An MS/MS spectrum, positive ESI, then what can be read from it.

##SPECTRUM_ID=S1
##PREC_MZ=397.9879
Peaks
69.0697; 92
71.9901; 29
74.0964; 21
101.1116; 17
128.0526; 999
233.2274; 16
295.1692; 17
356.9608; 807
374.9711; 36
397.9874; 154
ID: Small ions: 69.0697 C5H9+. Formula candidates: C10H13N3O8PS2+ (score 0.20, explains 73%); C11H13ClN3O7S2+ (score 0.15, explains 73%); C16H17BrNO2S2+ (score 0.14, explains 73%). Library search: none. RT = 14.7 min

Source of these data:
Species: Escherichia coli
MS platform: Orbitrap Fusion Lumos
Preparation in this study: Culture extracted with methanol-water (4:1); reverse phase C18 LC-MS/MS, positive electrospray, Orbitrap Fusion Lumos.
Sample: genotype: expressing Bifidobacterium bile salt hydrolase; method: C18 reverse phase, positive ESI, Orbitrap Fusion Lumos; treatment: untreated; bile acid set: conjugated (TG); material: bacterial culture; extract: methanol-water (4:1); strain: BL21(DE3)
Data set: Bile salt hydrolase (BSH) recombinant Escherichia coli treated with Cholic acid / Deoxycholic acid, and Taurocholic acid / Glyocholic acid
Keywords: Escherichia coli BL21 (DE3), Cholic Acid, Deoxycholic Acid, Taurochloric acid, Glyococholic acid, Bile salt hydrolase
